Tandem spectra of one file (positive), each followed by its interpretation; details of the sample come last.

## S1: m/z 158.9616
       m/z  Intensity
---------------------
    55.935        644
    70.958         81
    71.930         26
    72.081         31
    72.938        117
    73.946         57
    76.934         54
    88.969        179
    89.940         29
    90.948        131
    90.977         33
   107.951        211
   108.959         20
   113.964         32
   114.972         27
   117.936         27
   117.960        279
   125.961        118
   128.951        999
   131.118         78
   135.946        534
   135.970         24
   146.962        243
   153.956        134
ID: Likely inorganic or metal-containing ion. Retention time: 172 s.

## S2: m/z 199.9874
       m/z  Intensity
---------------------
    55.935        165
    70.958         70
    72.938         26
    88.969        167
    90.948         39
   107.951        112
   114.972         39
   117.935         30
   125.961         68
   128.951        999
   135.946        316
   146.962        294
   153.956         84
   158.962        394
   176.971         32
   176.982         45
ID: Likely inorganic or metal-containing ion. Retention time: 177 s.

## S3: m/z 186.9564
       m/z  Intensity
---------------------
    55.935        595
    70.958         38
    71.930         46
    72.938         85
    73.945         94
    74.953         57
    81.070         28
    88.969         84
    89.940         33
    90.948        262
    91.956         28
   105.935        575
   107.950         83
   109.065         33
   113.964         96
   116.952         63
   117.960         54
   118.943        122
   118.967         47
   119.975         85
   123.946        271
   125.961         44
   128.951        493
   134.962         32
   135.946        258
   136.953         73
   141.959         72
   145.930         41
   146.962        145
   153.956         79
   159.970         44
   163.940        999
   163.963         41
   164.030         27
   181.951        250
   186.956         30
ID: Likely inorganic or metal-containing ion. Retention time: 177 s.

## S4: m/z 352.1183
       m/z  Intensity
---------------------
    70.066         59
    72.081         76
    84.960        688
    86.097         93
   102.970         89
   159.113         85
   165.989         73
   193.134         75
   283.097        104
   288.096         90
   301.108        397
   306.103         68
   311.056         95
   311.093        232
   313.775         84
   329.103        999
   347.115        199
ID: No confident match or formula. Retention time: 196 s.

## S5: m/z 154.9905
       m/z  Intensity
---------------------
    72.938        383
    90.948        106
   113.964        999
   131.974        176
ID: Likely inorganic or metal-containing ion. Retention time: 197 s.

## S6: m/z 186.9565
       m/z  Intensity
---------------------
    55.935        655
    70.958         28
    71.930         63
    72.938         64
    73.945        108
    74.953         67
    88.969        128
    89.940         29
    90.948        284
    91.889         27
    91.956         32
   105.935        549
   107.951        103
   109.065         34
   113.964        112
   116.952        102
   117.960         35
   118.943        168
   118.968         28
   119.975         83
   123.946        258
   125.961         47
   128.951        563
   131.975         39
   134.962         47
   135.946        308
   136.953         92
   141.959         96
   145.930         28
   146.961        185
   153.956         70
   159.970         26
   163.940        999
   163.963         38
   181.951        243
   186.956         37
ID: Likely inorganic or metal-containing ion. Retention time: 198 s.

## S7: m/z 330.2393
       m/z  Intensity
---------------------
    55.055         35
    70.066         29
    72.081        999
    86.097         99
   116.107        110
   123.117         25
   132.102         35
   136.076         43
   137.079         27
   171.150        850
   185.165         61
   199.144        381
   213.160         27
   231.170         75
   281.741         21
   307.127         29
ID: C16H32N3O4+; most likely C16H31N3O4 as [M+H]+. No structure assigned. Retention time: 199 s.
Chance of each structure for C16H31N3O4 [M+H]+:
  Val-Val-Leu, CC(C)CC(NC(=O)C(NC(=O)C(N)C(C)C)C(C)C)C(=O)O 0.29
  Val-Val-Ile, CCC(C)C(NC(=O)C(NC(=O)C(N)C(C)C)C(C)C)C(=O)O 0.18
  not listed 0.53
Annotated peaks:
  m/z 231.170 C11H23N2O3+
  m/z 199.144 C10H19N2O2+
  m/z 185.165 C10H21N2O+
  m/z 171.150 C9H19N2O+
  m/z 136.076 C8H10NO+
  m/z 116.107 C6H14NO+
  m/z 86.097 C5H12N+
  m/z 72.081 C4H10N+

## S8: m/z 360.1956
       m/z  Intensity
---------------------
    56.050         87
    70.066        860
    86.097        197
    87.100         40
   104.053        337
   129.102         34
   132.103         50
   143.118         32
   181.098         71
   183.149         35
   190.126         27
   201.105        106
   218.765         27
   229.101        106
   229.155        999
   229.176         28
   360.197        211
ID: C16H30N3O4S+; most likely C16H29N3O4S as [M+H]+. No structure assigned. Retention time: 207 s.
Chance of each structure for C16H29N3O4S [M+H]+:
  Met-Pro-Leu, CSCCC(N)C(=O)N1CCCC1C(=O)NC(CC(C)C)C(=O)O 0.20
  Met-Pro-Ile, CCC(C)C(NC(=O)C1CCCN1C(=O)C(N)CCSC)C(=O)O 0.17
  not listed 0.63
Annotated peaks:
  m/z 360.197 C16H30N3O4S+ precursor
  m/z 229.155 C11H21N2O3+
  m/z 229.101 C10H17N2O2S+
  m/z 201.105 C9H17N2OS+
  m/z 181.098 C9H13N2O2+
  m/z 132.103 C6H14NO2+
  m/z 104.053 C4H10NS+
  m/z 86.097 C5H12N+
  m/z 70.066 C4H8N+
  m/z 56.050 C3H6N+

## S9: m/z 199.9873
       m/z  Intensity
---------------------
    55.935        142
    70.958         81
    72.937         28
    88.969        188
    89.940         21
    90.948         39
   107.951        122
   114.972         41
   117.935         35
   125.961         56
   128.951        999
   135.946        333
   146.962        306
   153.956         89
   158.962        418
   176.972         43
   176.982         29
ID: Likely inorganic or metal-containing ion. Retention time: 209 s.

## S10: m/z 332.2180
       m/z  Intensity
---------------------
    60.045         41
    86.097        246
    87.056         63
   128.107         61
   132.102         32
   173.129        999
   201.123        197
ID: Tentatively Ser-Ile-Leu, CCC(C)C(NC(=O)C(N)CO)C(=O)NC(CC(C)C)C(=O)O or a related isomer (C15H29N3O5, [M+H]+). Class: Carboxylic acids and derivatives. Retention time: 210 s.
Chance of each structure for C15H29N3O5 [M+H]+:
  Ser-Ile-Ile, CCC(C)C(NC(=O)C(NC(=O)C(N)CO)C(C)CC)C(=O)O 0.16
  Ser-Ile-Leu, CCC(C)C(NC(=O)C(N)CO)C(=O)NC(CC(C)C)C(=O)O 0.10
  Ser-Leu-Leu, CC(C)CC(NC(=O)C(CC(C)C)NC(=O)C(N)CO)C(=O)O 0.04
  Ser-Leu-Ile, CCC(C)C(NC(=O)C(CC(C)C)NC(=O)C(N)CO)C(=O)O 0.04
  not listed 0.66
Annotated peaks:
  m/z 201.123 C9H17N2O3+
  m/z 173.129 C8H17N2O2+
  m/z 128.107 C7H14NO+
  m/z 87.056 C3H7N2O+
  m/z 86.097 C5H12N+
  m/z 60.045 C2H6NO+

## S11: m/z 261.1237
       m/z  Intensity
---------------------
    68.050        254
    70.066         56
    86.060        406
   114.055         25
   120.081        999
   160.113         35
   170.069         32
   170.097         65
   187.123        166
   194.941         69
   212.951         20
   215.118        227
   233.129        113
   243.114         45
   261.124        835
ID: [M+H]+ of C14H16N2O3; probably cyclo(-L-Phe-D-6-Hyp), O=C1C(Cc2ccccc2)N=C(O)C2(O)CCCN12 or a near isomer. Retention time: 211 s.
Chance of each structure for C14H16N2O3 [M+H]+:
  cyclo(Phe-4-Hyp), O=C1C(Cc2ccccc2)N=C(O)C2CC(O)CN12 0.30
  cyclo(-L-Phe-D-6-Hyp), O=C1C(Cc2ccccc2)N=C(O)C2(O)CCCN12 0.22
  O=C1NC(Cc2ccccc2)C(=O)N2CCC(O)C12 0.08
  3S-hydroxylcyclo(S-Pro-S-Phe), O=C1NC(Cc2ccccc2)C(=O)N2C(O)CCC12 0.06
  not listed 0.34
Annotated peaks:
  m/z 261.124 C14H17N2O3+ precursor
  m/z 243.114 C14H15N2O2+
  m/z 233.129 C13H17N2O2+
  m/z 215.118 C13H15N2O+
  m/z 187.123 C12H15N2+
  m/z 170.097 C12H12N+
  m/z 120.081 C8H10N+
  m/z 86.060 C4H8NO+
  m/z 70.066 C4H8N+
  m/z 68.050 C4H6N+

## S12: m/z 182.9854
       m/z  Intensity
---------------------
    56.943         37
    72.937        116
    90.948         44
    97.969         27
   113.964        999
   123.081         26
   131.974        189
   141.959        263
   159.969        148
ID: Likely inorganic or metal-containing ion. Retention time: 213 s.

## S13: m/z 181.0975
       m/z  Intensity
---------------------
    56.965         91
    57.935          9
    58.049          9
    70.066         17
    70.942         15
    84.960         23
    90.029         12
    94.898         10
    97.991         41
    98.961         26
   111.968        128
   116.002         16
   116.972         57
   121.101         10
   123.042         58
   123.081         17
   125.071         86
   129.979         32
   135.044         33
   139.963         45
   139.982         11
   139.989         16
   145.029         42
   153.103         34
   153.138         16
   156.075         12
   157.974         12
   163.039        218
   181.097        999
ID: Tentative composition C9H13N2O2+. Possibly formed in the source. Retention time: 216 s.

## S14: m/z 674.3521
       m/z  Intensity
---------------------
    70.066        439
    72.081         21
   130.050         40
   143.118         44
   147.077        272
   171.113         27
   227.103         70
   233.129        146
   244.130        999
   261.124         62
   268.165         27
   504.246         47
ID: Tentatively CC(N)C(=O)NC(C(=O)N1CCCC1C(=O)NC(Cc1ccc(O)cc1)C(=O)N1CCCC1C(=O)NC(CCC(N)=O)C(=O)O)C(C)C or a related isomer (C32H47N7O9, [M+H]+). Class: Carboxylic acids and derivatives. Retention time: 216 s.
Chance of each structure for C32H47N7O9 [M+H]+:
  CC(N)C(=O)NC(C(=O)N1CCCC1C(=O)NC(Cc1ccc(O)cc1)C(=O)N1CCCC1C(=O)NC(CCC(N)=O)C(=O)O)C(C)C 0.47
  not listed 0.53
Annotated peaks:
  m/z 504.246 C24H34N5O7+
  m/z 261.124 C14H17N2O3+
  m/z 244.130 C10H18N3O4+
  m/z 233.129 C13H17N2O2+
  m/z 227.103 C10H15N2O4+
  m/z 147.077 C5H11N2O3+
  m/z 143.118 C7H15N2O+
  m/z 130.050 C5H8NO3+
  m/z 70.066 C4H8N+

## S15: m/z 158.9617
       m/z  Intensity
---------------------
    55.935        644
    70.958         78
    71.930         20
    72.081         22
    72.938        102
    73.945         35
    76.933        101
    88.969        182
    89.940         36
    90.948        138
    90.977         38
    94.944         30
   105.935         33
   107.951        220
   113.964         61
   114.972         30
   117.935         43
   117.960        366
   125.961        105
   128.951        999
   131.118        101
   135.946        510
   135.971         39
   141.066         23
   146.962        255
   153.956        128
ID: Likely inorganic or metal-containing ion. Retention time: 217 s.

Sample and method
Instrument: Q Exactive
Study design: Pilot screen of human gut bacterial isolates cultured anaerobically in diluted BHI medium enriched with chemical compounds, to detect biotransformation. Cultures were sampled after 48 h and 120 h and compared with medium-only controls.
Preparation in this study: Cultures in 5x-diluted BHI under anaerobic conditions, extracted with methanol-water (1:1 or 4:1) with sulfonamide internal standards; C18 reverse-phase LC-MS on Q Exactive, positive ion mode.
Sample metadata: time: 120 h; run type: medium control; medium: diluted BHI (5x) with added chemical compounds; extract: methanol-water (1:1); method: C18 reverse phase, positive mode, Q Exactive; setting: anaerobic culture
Project: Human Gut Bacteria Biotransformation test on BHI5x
